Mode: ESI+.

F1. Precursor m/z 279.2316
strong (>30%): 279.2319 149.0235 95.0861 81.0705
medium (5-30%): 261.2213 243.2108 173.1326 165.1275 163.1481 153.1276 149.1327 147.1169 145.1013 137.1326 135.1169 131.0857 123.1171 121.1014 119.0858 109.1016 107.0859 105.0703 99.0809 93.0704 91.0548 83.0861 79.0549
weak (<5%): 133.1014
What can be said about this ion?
The ion is C18H31O2+. Likely class: Fatty Acyls. (p = 1.00). tR 9.6 min.
Peak assignments: 279.2319 C18H31O2+ precursor | 261.2213 C18H29O+ loss of H2O | 243.2108 C18H27+ loss of 2 H2O | 165.1275 C11H17O+ | 163.1481 C12H19+ | 153.1276 C10H17O+ | 149.1327 C11H17+ | 147.1169 C11H15+ | 145.1013 C11H13+ | 137.1326 C10H17+ | 135.1169 C10H15+ | 133.1014 C10H13+ | 131.0857 C10H11+ | 123.1171 C9H15+ | 121.1014 C9H13+ | 119.0858 C9H11+ | 109.1016 C8H13+ | 107.0859 C8H11+ | 105.0703 C8H9+ | 99.0809 C6H11O+ | 95.0861 C7H11+ | 93.0704 C7H9+ | 91.0548 C7H7+ | 83.0861 C6H11+ | 81.0705 C6H9+ | 79.0549 C6H7+

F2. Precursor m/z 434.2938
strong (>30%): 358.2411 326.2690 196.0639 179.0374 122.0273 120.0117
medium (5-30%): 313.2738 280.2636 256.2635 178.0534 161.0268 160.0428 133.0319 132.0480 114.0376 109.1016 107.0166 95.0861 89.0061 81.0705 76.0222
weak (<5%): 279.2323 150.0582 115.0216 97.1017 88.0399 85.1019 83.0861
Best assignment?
[M+H]+ of C22H43NO5S; a weak lead is CCCCCCCCCCCCCCCC(=O)NC(CSCC(O)CO)C(=O)O or something close to it. (p = 0.50). tR 9.6 min.
Peak assignments: 358.2411 C19H36NO3S+ loss of C3H8O2 | 326.2690 C19H36NO3+ | 313.2738 C19H37O3+ | 280.2636 C18H34NO+ | 279.2323 C18H31O2+ | 256.2635 C16H34NO+ | 196.0639 C6H14NO4S+ | 179.0374 C6H11O4S+ | 178.0534 C6H12NO3S+ | 161.0268 C6H9O3S+ | 160.0428 C6H10NO2S+ | 150.0582 C5H12NO2S+ | 133.0319 C5H9O2S+ | 132.0480 C5H10NOS+ | 122.0273 C3H8NO2S+ | 120.0117 C3H6NO2S+ | 114.0376 C5H8NS+ | 109.1016 C8H13+ | 107.0166 C3H7O2S+ | 97.1017 C7H13+ | 95.0861 C7H11+ | 89.0061 C3H5OS+ | 83.0861 C6H11+ | 81.0705 C6H9+ | 76.0222 C2H6NS+
Structure candidates for C22H43NO5S [M+H]+, most likely first: 0.50 CCCCCCCCCCCCCCCC(=O)NC(CSCC(O)CO)C(=O)O | 0.09 CCCCCCCCCCCCCCCC(=O)NC(CSC(CO)CO)C(=O)O | 0.41 none of these

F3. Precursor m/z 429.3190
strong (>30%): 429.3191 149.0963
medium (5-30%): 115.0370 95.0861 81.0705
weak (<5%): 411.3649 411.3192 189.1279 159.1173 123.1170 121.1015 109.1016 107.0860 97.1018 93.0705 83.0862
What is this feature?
C22H46NaO6+; most likely C22H46O6 as [M+Na]+. No structure assigned. (p = 0.71). tR 9.7 min.
Peak assignments: 429.3191 C22H46NaO6+ precursor | 149.0963 C10H13O+ | 115.0370 C3H8NaO3+ | 95.0861 C7H11+ | 81.0705 C6H9+

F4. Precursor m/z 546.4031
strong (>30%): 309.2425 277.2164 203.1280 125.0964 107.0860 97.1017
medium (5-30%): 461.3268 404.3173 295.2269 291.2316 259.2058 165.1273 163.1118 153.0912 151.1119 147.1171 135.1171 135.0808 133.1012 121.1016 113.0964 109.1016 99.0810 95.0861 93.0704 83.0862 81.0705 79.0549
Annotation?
C29H56NO8+; most likely C29H52O8 as [M+NH4]+. No structure assigned. This scan alone may not settle the call. (p = 0.71). tR 9.7 min.
Peak assignments: 461.3268 C28H45O5+ loss of CH11NO3 | 309.2425 C19H33O3+ | 295.2269 C18H31O3+ | 291.2316 C19H31O2+ | 277.2164 C18H29O2+ | 259.2058 C18H27O+ | 203.1280 C10H19O4+ | 165.1273 C11H17O+ | 163.1118 C11H15O+ | 153.0912 C9H13O2+ | 151.1119 C10H15O+ | 147.1171 C11H15+ | 135.1171 C10H15+ | 135.0808 C9H11O+ | 133.1012 C10H13+ | 125.0964 C8H13O+ | 121.1016 C9H13+ | 113.0964 C7H13O+ | 109.1016 C8H13+ | 107.0860 C8H11+ | 99.0810 C6H11O+ | 97.1017 C7H13+ | 95.0861 C7H11+ | 93.0704 C7H9+ | 83.0862 C6H11+ | 81.0705 C6H9+ | 79.0549 C6H7+
Structure candidates for C29H52O8 [M+NH4]+, most likely first: 0.14 CCCCCCCCCc1ccc(OCCOCCOCCOCCOCCOCCOCCO)cc1 | 0.11 CCCCCCC(C)(C)c1ccc(OCCOCCOCCOCCOCCOCCOCCO)cc1 | 0.75 none of these

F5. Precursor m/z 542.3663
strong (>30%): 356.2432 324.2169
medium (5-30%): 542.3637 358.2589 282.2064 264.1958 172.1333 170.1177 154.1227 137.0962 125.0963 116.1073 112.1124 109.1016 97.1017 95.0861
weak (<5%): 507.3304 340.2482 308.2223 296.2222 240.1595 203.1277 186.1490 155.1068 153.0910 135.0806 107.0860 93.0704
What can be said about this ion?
Candidate ion formulas, none certain: C29H52NO8+ (score 0.21, explains 100%). By mass alone: 116.1073 C6H14NO+, 112.1124 C7H14N+, 109.1016 C8H13+, 97.1017 C7H13+, 95.0861 C7H11+. tR 9.7 min.

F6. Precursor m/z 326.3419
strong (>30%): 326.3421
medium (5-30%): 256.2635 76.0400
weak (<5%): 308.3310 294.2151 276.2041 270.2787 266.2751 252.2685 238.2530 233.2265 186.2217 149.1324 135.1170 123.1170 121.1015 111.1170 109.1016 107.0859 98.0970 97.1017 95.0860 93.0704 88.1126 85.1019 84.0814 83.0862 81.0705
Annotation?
C21H44NO+; most likely C21H43NO as [M+H]+. No structure assigned. (p = 0.84). tR 9.6 min.
Peak assignments: 326.3421 C21H44NO+ precursor | 308.3310 C21H42N+ loss of H2O | 270.2787 C17H36NO+ loss of C4H8 | 256.2635 C16H34NO+ loss of C5H10 | 252.2685 C17H34N+ loss of C4H10O | 238.2530 C16H32N+ loss of C5H12O | 186.2217 C12H28N+ | 135.1170 C10H15+ | 123.1170 C9H15+ | 121.1015 C9H13+ | 111.1170 C8H15+ | 109.1016 C8H13+ | 107.0859 C8H11+ | 98.0970 C6H12N+ | 97.1017 C7H13+ | 95.0860 C7H11+ | 93.0704 C7H9+ | 88.1126 C5H14N+ | 85.1019 C6H13+ | 84.0814 C5H10N+ | 83.0862 C6H11+ | 81.0705 C6H9+

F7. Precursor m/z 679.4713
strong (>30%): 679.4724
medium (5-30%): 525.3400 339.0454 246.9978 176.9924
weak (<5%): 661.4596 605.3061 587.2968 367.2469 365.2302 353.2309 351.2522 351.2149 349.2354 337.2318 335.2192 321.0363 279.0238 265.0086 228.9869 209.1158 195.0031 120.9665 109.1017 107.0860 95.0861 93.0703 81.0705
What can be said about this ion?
Mass differences fit H2O to 661.4596. By mass alone: 109.1017 C8H13+, 107.0860 C8H11+, 95.0861 C7H11+, 93.0703 C7H9+, 81.0705 C6H9+. tR 9.7 min.

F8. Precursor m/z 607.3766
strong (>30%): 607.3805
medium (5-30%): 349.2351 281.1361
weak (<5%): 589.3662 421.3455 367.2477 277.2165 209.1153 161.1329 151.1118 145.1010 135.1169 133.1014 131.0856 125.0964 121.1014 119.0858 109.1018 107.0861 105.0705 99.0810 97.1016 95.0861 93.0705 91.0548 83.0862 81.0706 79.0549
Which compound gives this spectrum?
Mass differences fit H2O to 589.3662. By mass alone: 161.1329 C12H17+, 145.1010 C11H13+, 135.1169 C10H15+, 133.1014 C10H13+, 131.0856 C10H11+, 125.0964 C8H13O+, 121.1014 C9H13+, 119.0858 C9H11+, 109.1018 C8H13+, 107.0861 C8H11+, 105.0705 C8H9+, 99.0810 C6H11O+, 97.1016 C7H13+, 95.0861 C7H11+, 93.0705 C7H9+, 91.0548 C7H7+, 83.0862 C6H11+, 81.0706 C6H9+, 79.0549 C6H7+. tR 9.7 min.

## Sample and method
Sample origin: Mus musculus
Acquired on: Q Exactive
Study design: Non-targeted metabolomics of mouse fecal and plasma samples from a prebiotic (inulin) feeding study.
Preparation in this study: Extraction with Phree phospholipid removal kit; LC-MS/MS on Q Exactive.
Material: feces
Treatment: inulin prebiotic
Extract: Phree phospholipid removal kit
Study: Plasma and Fecal Samples
MassIVE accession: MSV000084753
